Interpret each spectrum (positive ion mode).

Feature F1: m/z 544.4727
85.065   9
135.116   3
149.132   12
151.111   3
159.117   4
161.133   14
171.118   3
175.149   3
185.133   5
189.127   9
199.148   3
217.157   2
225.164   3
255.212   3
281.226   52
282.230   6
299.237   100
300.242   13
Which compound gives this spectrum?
Tentative formulas, best first: C35H62NO3+, score 0.80. The first would be C35H61NO3 as [M+H]+. Under C35H62NO3+: peaks explained: 299.237 C21H31O+, 281.226 C21H29+, 189.127 C13H17O+, 85.065 C5H9O+. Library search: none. tR 19.1 min.

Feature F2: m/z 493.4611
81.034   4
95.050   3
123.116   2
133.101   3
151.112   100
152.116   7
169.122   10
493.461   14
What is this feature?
Tentative formulas, best first: C32H61O3+, score 0.88. Under C32H61O3+: peaks explained: 169.122 C10H17O2+, 151.112 C10H15O+. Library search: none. tR 19.1 min.

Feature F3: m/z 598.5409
95.086   2
149.132   17
159.117   4
167.143   19 [C11H19O+]
177.128   6 [C12H17O+]
195.138   5 [C12H19O2+]
199.169   7 [C12H23O2+]
227.165   23 [C13H23O3+]
245.175   100 [C13H25O4+]
246.177   6
299.259   3
300.262   4
321.279   11 [C21H37O2+]
337.273   2
338.278   3
353.305   13 [C22H41O3+]
436.423   2
447.454   5 [C31H59O+]
Best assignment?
Best ion formula, uncertain: C36H72NO5+. tR 19.2 min.

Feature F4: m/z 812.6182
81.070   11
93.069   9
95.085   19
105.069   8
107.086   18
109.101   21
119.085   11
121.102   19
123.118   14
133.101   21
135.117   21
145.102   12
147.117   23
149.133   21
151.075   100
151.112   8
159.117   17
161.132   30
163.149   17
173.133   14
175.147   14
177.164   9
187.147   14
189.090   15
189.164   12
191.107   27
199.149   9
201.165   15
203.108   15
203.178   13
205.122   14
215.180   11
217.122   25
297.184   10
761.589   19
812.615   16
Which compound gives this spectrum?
By mass alone: 173.133 C13H17+, 151.112 C10H15O+, 119.085 C9H11+, 109.101 C8H13+, 107.086 C8H11+, 105.069 C8H9+, 95.085 C7H11+, 81.070 C6H9+. No confident formula. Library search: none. tR 19.2 min.

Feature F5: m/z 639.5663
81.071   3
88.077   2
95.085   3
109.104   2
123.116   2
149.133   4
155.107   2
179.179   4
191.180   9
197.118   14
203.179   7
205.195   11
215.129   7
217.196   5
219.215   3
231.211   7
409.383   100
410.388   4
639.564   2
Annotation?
The ion is C38H75N2O5+. This ion alone may not settle the call. tR 19.2 min.

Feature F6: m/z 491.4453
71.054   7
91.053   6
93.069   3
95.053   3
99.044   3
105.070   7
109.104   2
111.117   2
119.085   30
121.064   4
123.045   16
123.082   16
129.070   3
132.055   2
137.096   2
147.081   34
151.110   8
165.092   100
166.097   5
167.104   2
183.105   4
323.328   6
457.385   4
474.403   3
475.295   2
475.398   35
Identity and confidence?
By mass alone: 123.045 C7H7O2+, 119.085 C9H11+, 105.070 C8H9+, 91.053 C7H7+. No confident formula. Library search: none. tR 19.3 min.

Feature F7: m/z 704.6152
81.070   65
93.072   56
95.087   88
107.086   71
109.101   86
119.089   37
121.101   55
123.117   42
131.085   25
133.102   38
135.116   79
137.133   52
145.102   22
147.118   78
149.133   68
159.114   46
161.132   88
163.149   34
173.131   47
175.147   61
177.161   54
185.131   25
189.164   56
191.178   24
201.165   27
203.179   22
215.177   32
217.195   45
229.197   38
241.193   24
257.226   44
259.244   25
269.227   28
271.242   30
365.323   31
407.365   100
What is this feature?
By mass alone: 137.133 C10H17+, 131.085 C10H11+, 109.101 C8H13+, 81.070 C6H9+. No confident formula. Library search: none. tR 19.3 min.

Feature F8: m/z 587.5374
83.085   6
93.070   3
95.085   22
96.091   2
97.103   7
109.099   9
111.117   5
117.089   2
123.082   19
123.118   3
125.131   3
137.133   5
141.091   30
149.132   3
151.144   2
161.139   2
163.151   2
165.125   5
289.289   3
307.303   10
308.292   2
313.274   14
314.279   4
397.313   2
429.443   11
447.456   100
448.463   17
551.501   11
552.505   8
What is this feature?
By mass alone: 141.091 C8H13O2+, 95.085 C7H11+. Tentative formulas, best first: C39H71O3+, score 0.16. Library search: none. tR 19.3 min.

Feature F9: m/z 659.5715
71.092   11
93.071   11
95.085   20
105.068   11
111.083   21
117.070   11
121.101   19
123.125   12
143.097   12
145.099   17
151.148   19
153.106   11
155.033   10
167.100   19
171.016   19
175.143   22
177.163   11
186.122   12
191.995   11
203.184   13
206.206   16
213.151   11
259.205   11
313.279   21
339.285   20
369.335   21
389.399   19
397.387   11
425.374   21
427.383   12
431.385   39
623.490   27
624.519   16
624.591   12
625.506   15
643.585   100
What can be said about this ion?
Best ion formula, uncertain: C41H75N2O4+. This ion alone may not settle the call. Some main peaks are unassigned, so the spectrum may be mixed. tR 19.3 min.

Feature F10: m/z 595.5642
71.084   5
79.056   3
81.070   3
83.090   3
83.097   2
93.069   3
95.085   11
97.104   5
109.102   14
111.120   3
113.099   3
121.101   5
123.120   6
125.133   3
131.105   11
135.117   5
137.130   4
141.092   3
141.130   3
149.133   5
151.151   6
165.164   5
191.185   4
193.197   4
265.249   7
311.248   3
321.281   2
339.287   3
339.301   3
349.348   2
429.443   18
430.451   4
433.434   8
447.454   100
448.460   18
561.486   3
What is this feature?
Tentative formulas, best first: C38H75O4+, score 0.85. The first would be C38H74O4 as [M+H]+. Under C38H75O4+: assigned ions: 447.454 C31H59O+, 165.164 C12H21+, 95.085 C7H11+. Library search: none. tR 19.4 min.

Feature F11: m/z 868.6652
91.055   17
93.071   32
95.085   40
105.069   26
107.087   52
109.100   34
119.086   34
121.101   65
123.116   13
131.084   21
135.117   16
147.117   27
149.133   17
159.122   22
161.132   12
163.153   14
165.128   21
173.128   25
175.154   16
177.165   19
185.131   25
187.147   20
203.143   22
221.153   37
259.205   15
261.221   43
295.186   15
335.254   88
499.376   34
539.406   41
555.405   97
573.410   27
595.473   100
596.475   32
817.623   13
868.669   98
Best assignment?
By mass alone: 173.128 C8H17N2O2+, 119.086 C9H11+, 95.085 C7H11+. No confident formula. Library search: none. tR 19.4 min.

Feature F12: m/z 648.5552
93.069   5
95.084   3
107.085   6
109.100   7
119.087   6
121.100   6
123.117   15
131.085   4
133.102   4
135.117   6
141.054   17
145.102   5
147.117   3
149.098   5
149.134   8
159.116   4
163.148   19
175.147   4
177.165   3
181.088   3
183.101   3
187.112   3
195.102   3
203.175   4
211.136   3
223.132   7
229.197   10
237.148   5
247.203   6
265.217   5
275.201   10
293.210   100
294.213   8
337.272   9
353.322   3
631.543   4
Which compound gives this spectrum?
No confident formula. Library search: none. tR 19.4 min.

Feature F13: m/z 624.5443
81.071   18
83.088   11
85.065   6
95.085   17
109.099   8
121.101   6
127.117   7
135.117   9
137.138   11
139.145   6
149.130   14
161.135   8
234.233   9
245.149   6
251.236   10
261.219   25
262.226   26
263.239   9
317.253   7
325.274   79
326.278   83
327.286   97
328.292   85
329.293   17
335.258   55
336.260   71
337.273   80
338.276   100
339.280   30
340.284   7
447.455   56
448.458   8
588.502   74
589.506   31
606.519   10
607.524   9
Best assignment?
By mass alone: 85.065 C5H9O+. No confident formula. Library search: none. tR 19.5 min.

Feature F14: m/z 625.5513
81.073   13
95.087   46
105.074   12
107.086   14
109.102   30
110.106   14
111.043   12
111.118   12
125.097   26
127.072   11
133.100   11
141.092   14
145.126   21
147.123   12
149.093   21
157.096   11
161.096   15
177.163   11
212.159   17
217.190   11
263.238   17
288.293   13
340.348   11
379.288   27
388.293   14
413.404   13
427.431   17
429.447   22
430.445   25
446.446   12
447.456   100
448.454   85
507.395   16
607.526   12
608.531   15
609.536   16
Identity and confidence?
By mass alone: 109.102 C8H13+, 107.086 C8H11+. No confident formula. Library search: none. tR 19.6 min.

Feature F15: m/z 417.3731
81.075   4
83.086   4
85.067   4
93.070   5 [C7H9+]
95.086   10 [C7H11+]
109.103   6
111.080   44 [C7H11O+]
111.116   3
121.099   5
123.117   7
125.100   6
135.118   4
137.132   16 [C10H17+]
143.106   56 [C8H15O2+]
149.133   13
151.147   9 [C11H19+]
163.148   5
167.142   5 [C11H19O+]
177.163   5 [C13H21+]
179.143   7 [C12H19O+]
181.161   6
191.181   5
193.155   3
203.179   3
205.194   25 [C15H25+]
206.200   3
217.193   6
233.189   14 [C16H25O+]
235.206   6 [C16H27O+]
247.207   5 [C17H27O+]
261.221   4
287.275   8
367.337   3
385.344   100
386.347   25
417.372   52 [precursor]
Best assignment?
Likely formula C28H48O2 ([M+H]+, ion C28H49O2+). tR 19.6 min.

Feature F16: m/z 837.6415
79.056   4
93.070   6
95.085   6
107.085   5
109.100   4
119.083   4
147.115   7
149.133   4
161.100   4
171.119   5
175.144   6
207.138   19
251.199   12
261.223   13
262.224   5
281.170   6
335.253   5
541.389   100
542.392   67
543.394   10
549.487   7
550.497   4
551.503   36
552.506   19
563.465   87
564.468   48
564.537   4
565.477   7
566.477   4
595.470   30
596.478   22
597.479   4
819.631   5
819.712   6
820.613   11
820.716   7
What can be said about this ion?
Losses from the precursor: NH3 to 820.613. By mass alone: 95.085 C7H11+, 93.070 C7H9+. No confident formula. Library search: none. tR 19.7 min.

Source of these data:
Source given for the study: eudicotyledons
Mass spectrometer: Maxis II q-TOF
Preparation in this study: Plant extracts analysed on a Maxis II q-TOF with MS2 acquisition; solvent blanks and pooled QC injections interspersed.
Study: Various plant parts
Keywords: Euphorbia, LC-MS
